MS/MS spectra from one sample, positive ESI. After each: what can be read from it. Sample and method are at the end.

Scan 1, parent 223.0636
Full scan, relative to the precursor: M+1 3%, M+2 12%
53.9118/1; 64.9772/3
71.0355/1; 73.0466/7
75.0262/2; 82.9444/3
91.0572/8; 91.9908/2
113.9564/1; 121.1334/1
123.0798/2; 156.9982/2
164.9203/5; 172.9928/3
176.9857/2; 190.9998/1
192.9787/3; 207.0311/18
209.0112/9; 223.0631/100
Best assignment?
Likely siloxane background ion. Confidence 0.95. Observed at 16.2 min.

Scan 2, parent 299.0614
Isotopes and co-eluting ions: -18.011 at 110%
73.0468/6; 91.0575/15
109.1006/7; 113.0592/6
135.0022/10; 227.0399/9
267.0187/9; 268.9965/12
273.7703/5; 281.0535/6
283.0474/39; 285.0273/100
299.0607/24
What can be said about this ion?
Fragments with one fitting formula: 113.0592 C6H9O2+. No formula scored well. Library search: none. Observed at 16.1 min.

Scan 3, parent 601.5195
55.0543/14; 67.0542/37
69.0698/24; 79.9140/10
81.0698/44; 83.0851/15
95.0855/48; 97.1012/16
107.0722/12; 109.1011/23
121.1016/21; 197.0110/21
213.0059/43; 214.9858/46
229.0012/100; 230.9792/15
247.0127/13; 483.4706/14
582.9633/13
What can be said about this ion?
Composition C39H69O4+; not identified further. A better scan would help confirm this. The spectrum may be mixed. Observed at 16.2 min.

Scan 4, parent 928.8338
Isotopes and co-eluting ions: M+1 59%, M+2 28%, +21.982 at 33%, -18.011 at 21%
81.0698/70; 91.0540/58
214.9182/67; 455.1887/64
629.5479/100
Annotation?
C59H110NO6+; most likely C59H106O6 as [M+NH4]+. No structure assigned. Confidence 0.75. Observed at 16.2 min.
Peak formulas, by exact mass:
m/z 629.5479 C41H73O4+
m/z 91.0540 C7H7+
m/z 81.0698 C6H9+

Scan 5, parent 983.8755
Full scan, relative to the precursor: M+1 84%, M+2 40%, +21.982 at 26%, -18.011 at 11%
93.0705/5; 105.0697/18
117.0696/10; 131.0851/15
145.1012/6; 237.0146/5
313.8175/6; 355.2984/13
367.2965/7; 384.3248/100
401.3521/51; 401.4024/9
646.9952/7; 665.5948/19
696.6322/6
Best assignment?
Fragments with one fitting formula: 145.1012 C11H13+, 131.0851 C10H11+, 117.0696 C9H9+, 105.0697 C8H9+. No formula scored well. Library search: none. Observed at 16.2 min.

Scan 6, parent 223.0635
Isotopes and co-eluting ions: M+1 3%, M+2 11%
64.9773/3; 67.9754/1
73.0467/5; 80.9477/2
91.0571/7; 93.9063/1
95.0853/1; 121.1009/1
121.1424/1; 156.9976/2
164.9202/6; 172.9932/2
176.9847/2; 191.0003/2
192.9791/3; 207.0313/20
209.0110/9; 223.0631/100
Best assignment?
Likely siloxane background ion. Confidence 0.95. Observed at 16.3 min.

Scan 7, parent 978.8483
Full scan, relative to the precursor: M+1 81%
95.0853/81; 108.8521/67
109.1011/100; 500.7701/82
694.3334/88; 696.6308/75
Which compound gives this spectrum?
Composition C63H112NO6+; not identified further. Observed at 16.2 min.

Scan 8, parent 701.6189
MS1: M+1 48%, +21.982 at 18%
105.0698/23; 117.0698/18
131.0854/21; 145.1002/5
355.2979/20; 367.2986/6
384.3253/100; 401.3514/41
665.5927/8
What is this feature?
Ion formula probably C44H81N2O4+. Confidence 0.67. Observed at 16.3 min.
Peak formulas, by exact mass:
m/z 401.3514 C26H45N2O+
m/z 384.3253 C26H42NO+
m/z 367.2986 C26H39O+
m/z 355.2979 C25H39O+
m/z 145.1002 C11H13+
m/z 131.0854 C10H11+
m/z 117.0698 C9H9+
m/z 105.0698 C8H9+
Structure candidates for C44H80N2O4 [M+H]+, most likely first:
CCCCCCC(O)CCCCCCCCCCC(=O)NCc1cccc(CNC(=O)CCCCCCCCCCC(O)CCCCCC)c1 47%
none of these 53%

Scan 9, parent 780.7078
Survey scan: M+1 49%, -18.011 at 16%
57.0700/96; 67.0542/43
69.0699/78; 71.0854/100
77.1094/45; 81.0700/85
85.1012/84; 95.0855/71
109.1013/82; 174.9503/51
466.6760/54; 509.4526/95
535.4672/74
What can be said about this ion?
C48H94NO6+; most likely C48H90O6 as [M+NH4]+. No structure assigned. Likely class: Glycerolipids. A better scan would help confirm this. Confidence 0.93. Observed at 16.3 min.
Peak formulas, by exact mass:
m/z 109.1013 C8H13+
m/z 95.0855 C7H11+
m/z 85.1012 C6H13+
m/z 81.0700 C6H9+
m/z 71.0854 C5H11+
m/z 69.0699 C5H9+
m/z 67.0542 C5H7+
m/z 57.0700 C4H9+

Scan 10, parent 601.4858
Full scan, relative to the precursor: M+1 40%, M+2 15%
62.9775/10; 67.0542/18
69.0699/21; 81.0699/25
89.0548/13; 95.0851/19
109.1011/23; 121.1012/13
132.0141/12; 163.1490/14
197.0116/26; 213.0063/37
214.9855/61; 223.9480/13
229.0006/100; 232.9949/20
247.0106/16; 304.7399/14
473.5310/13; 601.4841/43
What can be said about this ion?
Fragments with one fitting formula: 121.1012 C9H13+, 109.1011 C8H13+, 95.0851 C7H11+, 81.0699 C6H9+, 69.0699 C5H9+, 67.0542 C5H7+. No formula scored well. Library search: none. Observed at 16.1 min.

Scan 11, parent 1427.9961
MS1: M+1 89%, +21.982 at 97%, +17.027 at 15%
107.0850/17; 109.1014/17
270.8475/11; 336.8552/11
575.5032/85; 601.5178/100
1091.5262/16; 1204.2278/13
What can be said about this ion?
Composition C79H145O17P2+; not identified further. A better scan would help confirm this. Much of the strong signal is not assigned to this ion. Observed at 16.3 min.

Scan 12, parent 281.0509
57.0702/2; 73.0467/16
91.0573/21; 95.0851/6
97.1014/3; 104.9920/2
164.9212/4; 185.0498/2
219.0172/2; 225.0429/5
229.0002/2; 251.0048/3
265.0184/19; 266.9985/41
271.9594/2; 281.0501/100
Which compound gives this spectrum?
Likely siloxane background ion. Confidence 0.95. Observed at 16.2 min.

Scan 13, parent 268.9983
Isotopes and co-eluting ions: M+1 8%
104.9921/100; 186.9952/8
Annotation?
Reads as salt cluster ion (C6H9O6Na4+). Confidence 0.97. Observed at 16.2 min.

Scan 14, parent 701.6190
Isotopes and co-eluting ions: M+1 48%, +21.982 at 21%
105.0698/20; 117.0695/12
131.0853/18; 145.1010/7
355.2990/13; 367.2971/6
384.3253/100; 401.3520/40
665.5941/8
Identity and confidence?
Ion formula probably C44H81N2O4+. Likely class: Fatty Acyls. Confidence 0.67. Observed at 16.1 min.
Peak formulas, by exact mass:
m/z 401.3520 C26H45N2O+
m/z 384.3253 C26H42NO+
m/z 355.2990 C25H39O+
m/z 145.1010 C11H13+
m/z 131.0853 C10H11+
m/z 117.0695 C9H9+
m/z 105.0698 C8H9+
Structure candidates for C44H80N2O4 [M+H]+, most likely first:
CCCCCCC(O)CCCCCCCCCCC(=O)NCc1cccc(CNC(=O)CCCCCCCCCCC(O)CCCCCC)c1 47%
none of these 53%

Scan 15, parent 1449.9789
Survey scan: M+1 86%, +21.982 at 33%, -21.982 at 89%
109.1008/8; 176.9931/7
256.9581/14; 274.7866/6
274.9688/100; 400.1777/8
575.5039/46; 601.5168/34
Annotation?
Likely the lipid CL 70:5 (C79H144O17P2, [M+Na]+). This ion alone may not settle the call. Confidence 0.75. Observed at 16.3 min.
Peak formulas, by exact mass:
m/z 274.9688 C3H10NaO9P2+
m/z 256.9581 C3H8NaO8P2+
m/z 109.1008 C8H13+

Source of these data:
Sample origin: Homo sapiens
MS platform: Thermo Q Exactive Orbitrap
Sample: strain: A549; material: lung cancer cells; method: reversed phase C18, positive mode; genotype: wild type; treatment: 13C3 serine tracer; time: 24 hours
Project: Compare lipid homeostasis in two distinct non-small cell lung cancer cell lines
